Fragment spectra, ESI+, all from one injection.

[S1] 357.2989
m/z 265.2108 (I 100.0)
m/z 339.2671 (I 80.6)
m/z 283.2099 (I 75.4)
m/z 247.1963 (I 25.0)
The ion is C21H41O4+. This scan alone may not settle the call. Some main peaks are unassigned, so the spectrum may be mixed. Retention 596 s.

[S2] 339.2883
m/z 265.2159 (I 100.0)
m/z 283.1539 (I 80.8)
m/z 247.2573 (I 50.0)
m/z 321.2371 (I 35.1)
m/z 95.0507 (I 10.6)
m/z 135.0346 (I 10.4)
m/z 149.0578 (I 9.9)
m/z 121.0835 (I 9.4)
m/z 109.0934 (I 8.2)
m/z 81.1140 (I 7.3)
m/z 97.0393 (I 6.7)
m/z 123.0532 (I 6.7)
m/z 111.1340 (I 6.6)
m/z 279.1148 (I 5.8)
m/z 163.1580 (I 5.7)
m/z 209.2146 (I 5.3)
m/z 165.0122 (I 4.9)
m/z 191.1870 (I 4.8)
Best ion formula, uncertain: C21H39O3+. Some main peaks are unassigned, so the spectrum may be mixed. Retention 597 s.

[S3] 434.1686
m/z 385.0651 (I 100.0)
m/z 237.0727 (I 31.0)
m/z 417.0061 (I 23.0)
Best ion formula, uncertain: C22H26F2N3O2S+. This scan alone may not settle the call. Some main peaks are unassigned, so the spectrum may be mixed. Retention 600 s.

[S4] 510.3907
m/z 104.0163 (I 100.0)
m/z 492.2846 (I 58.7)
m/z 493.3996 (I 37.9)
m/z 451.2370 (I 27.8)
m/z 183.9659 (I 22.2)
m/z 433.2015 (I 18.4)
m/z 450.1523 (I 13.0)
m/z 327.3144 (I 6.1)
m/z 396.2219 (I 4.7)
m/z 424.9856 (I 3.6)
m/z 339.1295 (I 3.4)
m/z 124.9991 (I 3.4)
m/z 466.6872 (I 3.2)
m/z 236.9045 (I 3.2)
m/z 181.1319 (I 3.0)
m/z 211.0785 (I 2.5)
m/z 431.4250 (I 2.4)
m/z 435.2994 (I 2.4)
Best ion formula, uncertain: C26H57NO6P+. Some main peaks are unassigned, so the spectrum may be mixed. Retention 601 s.

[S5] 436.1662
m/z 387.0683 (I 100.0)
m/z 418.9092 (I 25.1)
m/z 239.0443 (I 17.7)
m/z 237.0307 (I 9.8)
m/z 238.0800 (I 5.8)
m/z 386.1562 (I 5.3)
Best ion formula, uncertain: C24H23FN3O4+. This scan alone may not settle the call. Some main peaks are unassigned, so the spectrum may be mixed. Retention 602 s.

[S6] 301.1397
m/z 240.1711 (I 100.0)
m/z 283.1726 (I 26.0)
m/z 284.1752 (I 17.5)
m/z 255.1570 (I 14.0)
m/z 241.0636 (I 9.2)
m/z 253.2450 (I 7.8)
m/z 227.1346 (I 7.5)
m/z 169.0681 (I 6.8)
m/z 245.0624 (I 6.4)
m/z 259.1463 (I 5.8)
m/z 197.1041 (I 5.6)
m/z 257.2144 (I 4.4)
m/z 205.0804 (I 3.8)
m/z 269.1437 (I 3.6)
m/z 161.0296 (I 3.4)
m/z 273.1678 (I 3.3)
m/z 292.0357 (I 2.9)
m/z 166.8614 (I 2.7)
Best ion formula, uncertain: C16H22NaO4+. This scan alone may not settle the call. Retention 605 s.

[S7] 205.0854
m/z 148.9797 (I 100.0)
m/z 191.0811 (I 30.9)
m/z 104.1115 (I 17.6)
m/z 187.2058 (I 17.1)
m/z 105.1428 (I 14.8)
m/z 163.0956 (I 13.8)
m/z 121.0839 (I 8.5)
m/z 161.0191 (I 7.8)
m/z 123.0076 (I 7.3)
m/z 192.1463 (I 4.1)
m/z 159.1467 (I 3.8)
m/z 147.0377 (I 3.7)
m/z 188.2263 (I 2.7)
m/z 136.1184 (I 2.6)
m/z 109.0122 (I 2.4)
Best ion formula, uncertain: C12H13O3+. This scan alone may not settle the call. Some main peaks are unassigned, so the spectrum may be mixed. Retention 607 s.

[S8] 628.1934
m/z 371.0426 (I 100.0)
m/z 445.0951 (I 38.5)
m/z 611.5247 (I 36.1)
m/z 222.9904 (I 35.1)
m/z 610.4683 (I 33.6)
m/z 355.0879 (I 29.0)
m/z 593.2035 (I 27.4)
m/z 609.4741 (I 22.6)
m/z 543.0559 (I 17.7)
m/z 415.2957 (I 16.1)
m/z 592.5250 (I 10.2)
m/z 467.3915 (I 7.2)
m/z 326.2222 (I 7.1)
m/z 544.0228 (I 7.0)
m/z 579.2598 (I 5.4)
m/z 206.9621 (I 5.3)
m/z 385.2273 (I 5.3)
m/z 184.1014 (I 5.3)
Reads as siloxane background ion. This scan alone may not settle the call. Estimated probability 0.93. Retention 611 s.

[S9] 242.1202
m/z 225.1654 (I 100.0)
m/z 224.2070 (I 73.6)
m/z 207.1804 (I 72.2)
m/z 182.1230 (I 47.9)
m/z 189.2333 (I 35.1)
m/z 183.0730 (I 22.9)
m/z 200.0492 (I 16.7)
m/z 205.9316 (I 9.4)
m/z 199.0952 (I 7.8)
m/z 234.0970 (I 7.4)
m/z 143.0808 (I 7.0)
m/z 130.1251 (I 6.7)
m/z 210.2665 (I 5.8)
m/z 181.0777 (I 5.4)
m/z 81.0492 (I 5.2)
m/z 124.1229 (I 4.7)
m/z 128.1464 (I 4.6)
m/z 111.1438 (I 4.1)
Best ion formula, uncertain: C12H20NO2S+. This scan alone may not settle the call. Some main peaks are unassigned, so the spectrum may be mixed. Retention 612 s.

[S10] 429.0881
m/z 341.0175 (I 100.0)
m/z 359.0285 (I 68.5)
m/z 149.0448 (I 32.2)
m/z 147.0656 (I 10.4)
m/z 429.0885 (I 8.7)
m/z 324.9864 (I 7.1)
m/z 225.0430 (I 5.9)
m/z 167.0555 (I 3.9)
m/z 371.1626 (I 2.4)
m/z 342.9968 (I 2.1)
Reads as siloxane background ion. Estimated probability 0.95. Retention 612 s.

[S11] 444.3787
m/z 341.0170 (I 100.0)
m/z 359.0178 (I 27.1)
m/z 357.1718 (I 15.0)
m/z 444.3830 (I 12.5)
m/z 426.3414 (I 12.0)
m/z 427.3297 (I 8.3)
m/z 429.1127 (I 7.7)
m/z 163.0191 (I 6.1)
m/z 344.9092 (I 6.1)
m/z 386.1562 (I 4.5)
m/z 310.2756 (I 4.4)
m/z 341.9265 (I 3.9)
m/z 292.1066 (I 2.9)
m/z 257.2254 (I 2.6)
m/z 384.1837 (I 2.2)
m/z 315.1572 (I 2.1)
Reads as siloxane background ion. This scan alone may not settle the call. Estimated probability 0.93. Retention 615 s.

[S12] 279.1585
m/z 149.0231 (I 100.0) C8H5O3+
m/z 95.0853 (I 3.8)
m/z 227.0384 (I 2.1)
Tentatively Dibutyl phthalate, CCCCOC(=O)c1ccccc1C(=O)OCCCC or a related isomer (C16H22O4, [M+H]+). Class: Benzene and substituted derivatives. Estimated probability 0.52. Retention 615 s.
Ranked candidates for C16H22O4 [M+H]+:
52% Dibutyl phthalate, CCCCOC(=O)c1ccccc1C(=O)OCCCC
7% Diisobutyl phthalate, CC(C)COC(=O)c1ccccc1C(=O)OCC(C)C
5% MEHP, CCCCC(CC)COC(=O)c1ccccc1C(=O)O
36% other

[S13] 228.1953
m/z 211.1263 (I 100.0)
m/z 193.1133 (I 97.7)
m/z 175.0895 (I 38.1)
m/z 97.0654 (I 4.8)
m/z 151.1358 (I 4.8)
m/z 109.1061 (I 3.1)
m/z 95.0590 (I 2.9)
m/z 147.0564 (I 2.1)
Best ion formula, uncertain: C13H26NO2+. Some main peaks are unassigned, so the spectrum may be mixed. Retention 616 s.

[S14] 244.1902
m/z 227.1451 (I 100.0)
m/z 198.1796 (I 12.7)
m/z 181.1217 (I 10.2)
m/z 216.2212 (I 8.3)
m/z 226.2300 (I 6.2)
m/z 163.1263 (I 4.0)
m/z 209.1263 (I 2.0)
Best ion formula, uncertain: C13H26NO3+. This scan alone may not settle the call. Some main peaks are unassigned, so the spectrum may be mixed. Retention 617 s.

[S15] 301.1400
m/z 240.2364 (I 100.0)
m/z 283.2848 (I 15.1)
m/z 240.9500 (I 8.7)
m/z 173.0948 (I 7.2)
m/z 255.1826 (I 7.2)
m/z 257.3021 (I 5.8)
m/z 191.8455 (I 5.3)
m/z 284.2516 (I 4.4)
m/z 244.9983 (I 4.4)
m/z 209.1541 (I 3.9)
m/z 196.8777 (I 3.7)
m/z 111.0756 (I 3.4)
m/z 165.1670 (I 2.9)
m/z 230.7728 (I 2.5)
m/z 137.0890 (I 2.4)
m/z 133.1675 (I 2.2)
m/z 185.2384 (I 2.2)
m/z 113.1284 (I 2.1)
Best ion formula, uncertain: C16H22NaO4+. Retention 628 s.

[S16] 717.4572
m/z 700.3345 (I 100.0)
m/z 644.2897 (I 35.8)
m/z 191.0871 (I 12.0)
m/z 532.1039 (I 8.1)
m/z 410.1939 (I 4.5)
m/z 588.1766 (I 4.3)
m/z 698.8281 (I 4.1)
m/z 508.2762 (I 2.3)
Best ion formula, uncertain: C42H61N4O6+. This scan alone may not settle the call. Some main peaks are unassigned, so the spectrum may be mixed. Retention 629 s.

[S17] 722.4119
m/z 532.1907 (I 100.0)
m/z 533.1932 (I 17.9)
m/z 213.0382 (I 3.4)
Best ion formula, uncertain: C42H57N3NaO6+. This scan alone may not settle the call. Some main peaks are unassigned, so the spectrum may be mixed. Retention 631 s.

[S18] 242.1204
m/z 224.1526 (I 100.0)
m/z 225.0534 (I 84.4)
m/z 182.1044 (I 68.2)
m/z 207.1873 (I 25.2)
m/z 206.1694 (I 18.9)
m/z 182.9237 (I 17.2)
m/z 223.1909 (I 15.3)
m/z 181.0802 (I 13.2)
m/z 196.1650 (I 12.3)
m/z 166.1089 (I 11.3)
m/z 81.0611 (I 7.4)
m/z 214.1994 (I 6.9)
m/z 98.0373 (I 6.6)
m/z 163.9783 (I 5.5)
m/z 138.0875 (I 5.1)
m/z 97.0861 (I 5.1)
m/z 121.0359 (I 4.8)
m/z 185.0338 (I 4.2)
Best ion formula, uncertain: C12H20NO2S+. This scan alone may not settle the call. Some main peaks are unassigned, so the spectrum may be mixed. Retention 637 s.

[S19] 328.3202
m/z 328.3208 (I 100.0) precursor
m/z 311.2942 (I 39.9) C20H39O2+
m/z 310.3101 (I 9.8) C20H40NO+
m/z 267.2682 (I 3.9) C18H35O+
m/z 95.0853 (I 2.6) C7H11+
m/z 109.1009 (I 2.4) C8H13+
m/z 97.1010 (I 1.9) C7H13+
m/z 123.1166 (I 1.8) C9H15+
m/z 215.0703 (I 1.7)
m/z 226.8855 (I 1.7)
m/z 111.1168 (I 1.2)
m/z 137.1323 (I 1.1)
m/z 249.2578 (I 0.8)
[M+H]+ of C20H41NO2; probably NAE 18:0, CCCCCCCCCCCCCCCCCC(=O)NCCO or a near isomer. Class: Organonitrogen compounds. Estimated probability 0.70. Retention 646 s.
Ranked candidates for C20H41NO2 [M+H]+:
70% NAE 18:0, CCCCCCCCCCCCCCCCCC(=O)NCCO
30% other

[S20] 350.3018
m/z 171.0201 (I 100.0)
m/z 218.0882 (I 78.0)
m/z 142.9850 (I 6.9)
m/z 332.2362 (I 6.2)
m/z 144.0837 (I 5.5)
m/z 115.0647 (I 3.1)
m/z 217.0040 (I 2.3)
The ion is C20H41NNaO2+. This ion alone may not settle the call. Retention 648 s.

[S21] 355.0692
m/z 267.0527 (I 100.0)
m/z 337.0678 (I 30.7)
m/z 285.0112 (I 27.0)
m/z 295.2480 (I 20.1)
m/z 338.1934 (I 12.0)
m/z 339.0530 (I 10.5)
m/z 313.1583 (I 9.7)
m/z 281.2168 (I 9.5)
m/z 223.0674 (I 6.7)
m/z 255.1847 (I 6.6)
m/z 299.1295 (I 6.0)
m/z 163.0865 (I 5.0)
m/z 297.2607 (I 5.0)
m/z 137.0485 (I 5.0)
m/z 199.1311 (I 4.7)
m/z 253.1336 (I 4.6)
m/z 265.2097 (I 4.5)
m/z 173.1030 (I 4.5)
Reads as siloxane background ion. This scan alone may not settle the call. Estimated probability 0.93. Retention 656 s.

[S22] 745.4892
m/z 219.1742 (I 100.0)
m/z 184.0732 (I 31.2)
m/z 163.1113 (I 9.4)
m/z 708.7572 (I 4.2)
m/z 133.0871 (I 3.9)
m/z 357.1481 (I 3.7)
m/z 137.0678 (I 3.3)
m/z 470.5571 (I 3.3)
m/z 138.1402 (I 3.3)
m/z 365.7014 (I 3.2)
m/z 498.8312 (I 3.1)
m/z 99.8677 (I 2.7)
Fragments with one fitting formula: 163.1113 C11H15O+. Candidate ion formulas, none certain: C42H70N2O7P+ (69% of fragment height). Retention 658 s.

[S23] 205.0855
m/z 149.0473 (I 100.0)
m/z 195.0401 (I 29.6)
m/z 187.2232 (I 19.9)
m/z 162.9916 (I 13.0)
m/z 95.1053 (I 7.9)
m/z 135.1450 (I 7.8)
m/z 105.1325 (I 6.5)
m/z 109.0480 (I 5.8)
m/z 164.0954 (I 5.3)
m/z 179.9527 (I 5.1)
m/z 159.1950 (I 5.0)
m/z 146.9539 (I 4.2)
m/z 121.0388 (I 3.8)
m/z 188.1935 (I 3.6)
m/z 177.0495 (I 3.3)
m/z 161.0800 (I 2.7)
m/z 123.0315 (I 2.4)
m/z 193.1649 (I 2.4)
Best ion formula, uncertain: C12H13O3+. This scan alone may not settle the call. Some main peaks are unassigned, so the spectrum may be mixed. Retention 672 s.

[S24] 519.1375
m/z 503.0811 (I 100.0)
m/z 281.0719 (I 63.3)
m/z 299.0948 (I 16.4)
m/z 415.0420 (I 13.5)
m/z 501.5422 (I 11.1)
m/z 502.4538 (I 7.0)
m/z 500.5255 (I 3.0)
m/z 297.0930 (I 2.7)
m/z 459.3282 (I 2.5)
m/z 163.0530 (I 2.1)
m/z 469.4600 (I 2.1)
Reads as siloxane background ion. This scan alone may not settle the call. Estimated probability 0.93. Retention 675 s.

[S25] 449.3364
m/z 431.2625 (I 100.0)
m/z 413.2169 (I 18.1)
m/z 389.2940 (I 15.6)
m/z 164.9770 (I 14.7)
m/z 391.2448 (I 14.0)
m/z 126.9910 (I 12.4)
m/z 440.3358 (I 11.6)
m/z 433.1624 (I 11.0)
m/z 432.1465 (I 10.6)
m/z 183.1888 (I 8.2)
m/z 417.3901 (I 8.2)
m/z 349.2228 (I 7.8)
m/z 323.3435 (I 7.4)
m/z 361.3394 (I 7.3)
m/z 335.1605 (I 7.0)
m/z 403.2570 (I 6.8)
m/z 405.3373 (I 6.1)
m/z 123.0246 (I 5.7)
Best ion formula, uncertain: C26H45N2O4+. This scan alone may not settle the call. Some main peaks are unassigned, so the spectrum may be mixed. Retention 678 s.

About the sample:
Acquired on: LTQ Velos ETD
Sample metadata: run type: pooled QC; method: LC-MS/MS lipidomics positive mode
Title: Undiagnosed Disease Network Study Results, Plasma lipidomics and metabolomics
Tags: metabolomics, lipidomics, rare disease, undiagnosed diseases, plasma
